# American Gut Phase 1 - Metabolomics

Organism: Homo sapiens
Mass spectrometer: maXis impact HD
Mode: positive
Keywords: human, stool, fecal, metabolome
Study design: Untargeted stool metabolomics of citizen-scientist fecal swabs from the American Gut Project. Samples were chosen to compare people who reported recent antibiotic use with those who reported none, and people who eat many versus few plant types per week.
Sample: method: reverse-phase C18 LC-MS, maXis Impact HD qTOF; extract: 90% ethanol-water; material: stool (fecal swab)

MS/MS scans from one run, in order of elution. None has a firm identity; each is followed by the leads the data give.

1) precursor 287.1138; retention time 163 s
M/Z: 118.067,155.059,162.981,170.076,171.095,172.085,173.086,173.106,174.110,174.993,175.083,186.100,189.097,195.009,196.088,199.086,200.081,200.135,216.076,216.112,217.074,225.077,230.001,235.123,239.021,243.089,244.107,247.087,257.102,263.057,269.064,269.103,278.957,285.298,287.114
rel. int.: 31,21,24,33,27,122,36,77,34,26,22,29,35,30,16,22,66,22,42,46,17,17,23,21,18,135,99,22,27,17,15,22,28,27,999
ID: Ion formula probably C14H15N4O3+.

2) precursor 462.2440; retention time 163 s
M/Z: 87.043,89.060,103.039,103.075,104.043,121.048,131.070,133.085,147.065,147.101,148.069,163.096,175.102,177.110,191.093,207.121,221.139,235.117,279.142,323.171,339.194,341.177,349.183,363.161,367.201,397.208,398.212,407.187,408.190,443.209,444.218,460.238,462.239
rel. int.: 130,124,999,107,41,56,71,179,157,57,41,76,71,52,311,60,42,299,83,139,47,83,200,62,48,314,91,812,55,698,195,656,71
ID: Low-mass fragments fit 163.096 C7H15O4+, 147.065 C6H11O4+, 103.075 C5H11O2+, 103.039 C4H7O3+, 89.060 C4H9O2+.

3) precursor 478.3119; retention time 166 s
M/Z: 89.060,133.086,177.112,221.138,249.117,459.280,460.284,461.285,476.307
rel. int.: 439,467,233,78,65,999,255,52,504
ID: Low-mass fragments fit 89.060 C4H9O2+. Often a marker: 89.060 (polyethylene glycol unit); isomers are possible.

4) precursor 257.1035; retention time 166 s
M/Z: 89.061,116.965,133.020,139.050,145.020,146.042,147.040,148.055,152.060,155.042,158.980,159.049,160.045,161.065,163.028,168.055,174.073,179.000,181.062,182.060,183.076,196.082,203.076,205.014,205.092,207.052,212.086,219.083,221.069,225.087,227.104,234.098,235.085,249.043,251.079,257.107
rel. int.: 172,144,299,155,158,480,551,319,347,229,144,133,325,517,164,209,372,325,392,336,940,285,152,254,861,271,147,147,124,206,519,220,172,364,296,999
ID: Low-mass fragments fit 168.055 C10H6N3+, 139.050 C6H7N2O2+.

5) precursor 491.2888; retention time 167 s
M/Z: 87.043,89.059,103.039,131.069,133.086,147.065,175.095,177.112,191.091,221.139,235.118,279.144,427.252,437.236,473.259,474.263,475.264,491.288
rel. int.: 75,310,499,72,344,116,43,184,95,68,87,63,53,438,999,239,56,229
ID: Low-mass fragments fit 147.065 C6H11O4+, 103.039 C4H7O3+, 89.059 C4H9O2+, 87.043 C4H7O2+. Often a marker: 89.059 (polyethylene glycol unit); isomers are possible.

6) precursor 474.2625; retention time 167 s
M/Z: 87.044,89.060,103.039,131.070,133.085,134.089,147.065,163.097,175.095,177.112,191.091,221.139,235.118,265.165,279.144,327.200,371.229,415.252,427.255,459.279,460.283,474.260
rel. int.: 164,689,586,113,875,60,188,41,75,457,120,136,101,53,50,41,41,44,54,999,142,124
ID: Low-mass fragments fit 147.065 C6H11O4+, 131.070 C6H11O3+, 103.039 C4H7O3+, 89.060 C4H9O2+, 87.044 C4H7O2+. Often a marker: 89.060 (polyethylene glycol unit); isomers are possible.

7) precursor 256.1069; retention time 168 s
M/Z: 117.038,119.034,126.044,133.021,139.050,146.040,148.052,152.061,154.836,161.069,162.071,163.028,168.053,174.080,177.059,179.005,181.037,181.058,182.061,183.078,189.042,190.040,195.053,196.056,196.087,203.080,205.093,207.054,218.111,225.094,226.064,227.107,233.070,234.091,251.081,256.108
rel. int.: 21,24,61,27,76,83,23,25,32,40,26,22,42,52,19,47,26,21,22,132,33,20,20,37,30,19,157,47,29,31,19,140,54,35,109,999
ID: Low-mass fragments fit 139.050 C6H7N2O2+, 119.034 C4H7O4+.

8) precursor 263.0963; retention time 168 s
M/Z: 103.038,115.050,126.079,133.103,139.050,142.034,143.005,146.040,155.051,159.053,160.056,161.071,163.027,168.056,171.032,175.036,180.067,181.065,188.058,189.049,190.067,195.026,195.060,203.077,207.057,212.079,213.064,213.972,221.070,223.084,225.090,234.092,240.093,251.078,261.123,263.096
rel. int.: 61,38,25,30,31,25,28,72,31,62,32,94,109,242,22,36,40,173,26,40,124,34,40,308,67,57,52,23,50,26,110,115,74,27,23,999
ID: No annotation.
